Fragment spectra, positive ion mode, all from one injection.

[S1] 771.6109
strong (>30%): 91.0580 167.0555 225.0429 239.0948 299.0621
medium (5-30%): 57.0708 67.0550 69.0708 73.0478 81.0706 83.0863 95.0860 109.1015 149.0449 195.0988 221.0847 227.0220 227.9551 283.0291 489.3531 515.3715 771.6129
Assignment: Likely siloxane background ion. tR 22.7 min.

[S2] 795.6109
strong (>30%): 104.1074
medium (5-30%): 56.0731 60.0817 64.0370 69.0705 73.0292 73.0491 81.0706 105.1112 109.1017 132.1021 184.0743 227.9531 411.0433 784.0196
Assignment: Fragments with one fitting formula: 132.1021 C6H14NO2+, 109.1017 C8H13+, 104.1074 C5H14NO+, 81.0706 C6H9+, 69.0705 C5H9+. tR 22.7 min.

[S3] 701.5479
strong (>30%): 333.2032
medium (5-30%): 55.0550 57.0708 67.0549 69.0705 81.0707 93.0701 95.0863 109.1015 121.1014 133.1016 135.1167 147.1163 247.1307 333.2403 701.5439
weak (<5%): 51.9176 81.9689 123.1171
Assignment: Best ion formula, uncertain: C45H74NaO4+. tR 23.4 min.

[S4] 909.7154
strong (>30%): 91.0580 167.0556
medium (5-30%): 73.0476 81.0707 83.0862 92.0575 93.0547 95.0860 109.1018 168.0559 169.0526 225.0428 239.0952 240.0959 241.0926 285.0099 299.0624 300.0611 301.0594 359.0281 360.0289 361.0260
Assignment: Best ion formula, uncertain: C55H98NaO8+. This spectrum alone may not be enough to confirm it. Much of the strong signal is not assigned to this ion. tR 22.9 min.

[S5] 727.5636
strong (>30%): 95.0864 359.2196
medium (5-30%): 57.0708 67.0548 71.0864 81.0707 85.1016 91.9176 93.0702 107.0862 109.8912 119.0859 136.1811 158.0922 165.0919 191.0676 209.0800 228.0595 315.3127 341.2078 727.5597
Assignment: Best ion formula, uncertain: C47H76NaO4+. tR 22.4 min.

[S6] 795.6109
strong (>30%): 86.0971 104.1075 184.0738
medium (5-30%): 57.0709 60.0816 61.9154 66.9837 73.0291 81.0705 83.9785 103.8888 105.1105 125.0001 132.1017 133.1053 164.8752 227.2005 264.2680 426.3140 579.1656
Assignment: Fragments with one fitting formula: 104.1075 C5H14NO+, 86.0971 C5H12N+, 81.0705 C6H9+, 73.0291 C3H5O2+. tR 22.3 min.

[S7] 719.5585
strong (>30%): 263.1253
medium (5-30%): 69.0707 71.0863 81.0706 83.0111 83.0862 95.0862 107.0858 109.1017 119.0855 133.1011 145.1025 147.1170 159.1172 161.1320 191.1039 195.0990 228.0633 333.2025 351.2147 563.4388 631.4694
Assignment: Best ion formula, uncertain: C45H76NaO5+. tR 22.4 min.

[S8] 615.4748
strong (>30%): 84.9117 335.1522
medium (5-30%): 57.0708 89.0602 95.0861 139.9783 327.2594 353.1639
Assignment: Fragments with one fitting formula: 95.0861 C7H11+, 89.0602 C4H9O2+. tR 21.7 min.

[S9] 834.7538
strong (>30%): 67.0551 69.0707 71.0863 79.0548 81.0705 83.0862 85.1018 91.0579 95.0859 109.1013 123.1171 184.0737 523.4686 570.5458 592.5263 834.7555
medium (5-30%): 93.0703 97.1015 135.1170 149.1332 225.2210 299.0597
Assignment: Fragments with one fitting formula: 149.1332 C11H17+, 135.1170 C10H15+, 123.1171 C9H15+, 109.1013 C8H13+, 97.1015 C7H13+, 95.0859 C7H11+, 93.0703 C7H9+, 85.1018 C6H13+, 83.0862 C6H11+, 81.0705 C6H9+, 79.0548 C6H7+. tR 23.3 min.

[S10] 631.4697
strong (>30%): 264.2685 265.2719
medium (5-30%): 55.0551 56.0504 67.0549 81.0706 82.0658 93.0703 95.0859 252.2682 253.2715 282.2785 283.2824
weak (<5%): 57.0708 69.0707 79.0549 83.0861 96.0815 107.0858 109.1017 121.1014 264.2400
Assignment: Fragments with one fitting formula: 95.0859 C7H11+, 93.0703 C7H9+, 82.0658 C5H8N+, 81.0706 C6H9+, 67.0549 C5H7+. tR 23.2 min.

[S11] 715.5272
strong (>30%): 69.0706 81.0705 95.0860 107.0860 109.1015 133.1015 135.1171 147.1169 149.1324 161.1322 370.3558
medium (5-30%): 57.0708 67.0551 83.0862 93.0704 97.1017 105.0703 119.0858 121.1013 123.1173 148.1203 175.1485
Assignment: Fragments with one fitting formula: 135.1171 C10H15+, 133.1015 C10H13+, 123.1173 C9H15+, 121.1013 C9H13+, 119.0858 C9H11+, 109.1015 C8H13+, 107.0860 C8H11+, 105.0703 C8H9+, 97.1017 C7H13+, 95.0860 C7H11+, 93.0704 C7H9+, 83.0862 C6H11+, 81.0705 C6H9+, 69.0706 C5H9+. tR 22.4 min.

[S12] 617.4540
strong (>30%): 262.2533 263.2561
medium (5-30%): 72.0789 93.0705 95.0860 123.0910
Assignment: Best ion formula, uncertain: C34H66O7P+. A better scan would help confirm this. Much of the strong signal is not assigned to this ion. tR 23.0 min.

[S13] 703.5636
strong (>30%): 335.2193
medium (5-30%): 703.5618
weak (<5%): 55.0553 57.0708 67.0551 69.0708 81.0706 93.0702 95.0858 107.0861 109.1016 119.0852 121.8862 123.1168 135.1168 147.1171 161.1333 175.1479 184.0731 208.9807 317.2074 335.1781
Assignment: Best ion formula, uncertain: C45H76NaO4+. tR 22.4 min.

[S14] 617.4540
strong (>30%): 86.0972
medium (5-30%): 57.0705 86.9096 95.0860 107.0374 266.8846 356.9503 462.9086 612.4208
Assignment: Fragments with one fitting formula: 95.0860 C7H11+, 86.0972 C5H12N+, 57.0705 C4H9+. tR 21.9 min.

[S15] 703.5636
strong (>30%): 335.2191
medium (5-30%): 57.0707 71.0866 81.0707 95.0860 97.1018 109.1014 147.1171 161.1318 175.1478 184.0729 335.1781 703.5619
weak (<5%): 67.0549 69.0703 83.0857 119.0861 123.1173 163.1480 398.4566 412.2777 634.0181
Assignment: Best ion formula, uncertain: C45H76NaO4+. tR 22.0 min.

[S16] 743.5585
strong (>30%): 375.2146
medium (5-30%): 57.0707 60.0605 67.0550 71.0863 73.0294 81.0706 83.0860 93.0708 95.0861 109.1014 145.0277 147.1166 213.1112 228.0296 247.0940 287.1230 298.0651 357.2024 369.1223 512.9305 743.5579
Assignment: Fragments with one fitting formula: 109.1014 C8H13+, 95.0861 C7H11+, 83.0860 C6H11+, 81.0706 C6H9+. tR 21.9 min.

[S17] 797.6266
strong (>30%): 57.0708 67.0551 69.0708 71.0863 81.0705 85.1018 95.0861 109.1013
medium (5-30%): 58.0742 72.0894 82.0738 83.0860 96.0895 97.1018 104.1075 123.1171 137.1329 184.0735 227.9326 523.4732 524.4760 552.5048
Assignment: Fragments with one fitting formula: 137.1329 C10H17+, 123.1171 C9H15+, 109.1013 C8H13+, 104.1075 C5H14NO+, 97.1018 C7H13+, 95.0861 C7H11+, 85.1018 C6H13+, 83.0860 C6H11+, 81.0705 C6H9+. tR 23.4 min.

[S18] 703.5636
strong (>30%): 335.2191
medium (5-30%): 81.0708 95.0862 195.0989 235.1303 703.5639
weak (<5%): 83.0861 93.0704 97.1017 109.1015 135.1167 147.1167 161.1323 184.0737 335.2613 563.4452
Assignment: Best ion formula, uncertain: C45H76NaO4+. tR 23.1 min.

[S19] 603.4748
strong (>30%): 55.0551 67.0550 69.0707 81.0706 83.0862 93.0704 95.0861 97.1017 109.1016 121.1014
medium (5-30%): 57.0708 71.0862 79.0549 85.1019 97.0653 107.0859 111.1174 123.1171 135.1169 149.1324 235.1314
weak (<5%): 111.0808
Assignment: Fragments with one fitting formula: 123.1171 C9H15+, 121.1014 C9H13+, 111.1174 C8H15+, 109.1016 C8H13+, 107.0859 C8H11+, 97.1017 C7H13+, 97.0653 C6H9O+, 95.0861 C7H11+, 93.0704 C7H9+, 85.1019 C6H13+, 83.0862 C6H11+, 81.0706 C6H9+, 79.0549 C6H7+, 71.0862 C5H11+. tR 22.1 min.

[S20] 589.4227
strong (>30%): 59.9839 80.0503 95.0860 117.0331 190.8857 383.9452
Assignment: A weak lead: PA 29:0, C32H63O8P, [M+H-H2O]+. A better scan would help confirm this. tR 22.1 min.
Assigned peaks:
- 95.0860 C7H11+
- 117.0331 C8H5O+

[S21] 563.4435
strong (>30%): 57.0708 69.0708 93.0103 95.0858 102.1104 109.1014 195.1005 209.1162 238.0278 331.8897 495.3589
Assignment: Likely formula C36H60O3 ([M+Na]+, ion C36H60NaO3+). Class: Steroids and steroid derivatives. A better scan would help confirm this. tR 21.7 min.
Chance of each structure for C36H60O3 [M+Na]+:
- CC(=O)CCCCCCC(=O)OC1CCC2(C)C(=CCC3C2CCC2(C)C(C(C)CCCC(C)C)CCC32)C1 (12%)
- CC(C)CCCC(C)C1CCC2C3CC=C4CC(OC(=O)CCCCCCCC=O)CCC4(C)C3CCC12C (11%)
- something else (77%)
Assigned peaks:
- 57.0708 C4H9+
- 69.0708 C5H9+
- 95.0858 C7H11+
- 109.1014 C8H13+
- 195.1005 C9H16NaO3+
- 209.1162 C10H18NaO3+

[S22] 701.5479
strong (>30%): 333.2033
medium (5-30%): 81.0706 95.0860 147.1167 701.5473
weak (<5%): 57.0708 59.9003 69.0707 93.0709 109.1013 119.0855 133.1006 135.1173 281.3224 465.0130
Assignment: Best ion formula, uncertain: C45H74NaO4+. tR 22.8 min.

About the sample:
Organism or sample type: Homo sapiens
Acquired on: Q Exactive Plus
Study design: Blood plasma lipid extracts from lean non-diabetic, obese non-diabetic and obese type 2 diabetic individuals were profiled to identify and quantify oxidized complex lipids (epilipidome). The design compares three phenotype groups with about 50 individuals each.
Material: blood plasma
Extract: MTBE/methanol
Data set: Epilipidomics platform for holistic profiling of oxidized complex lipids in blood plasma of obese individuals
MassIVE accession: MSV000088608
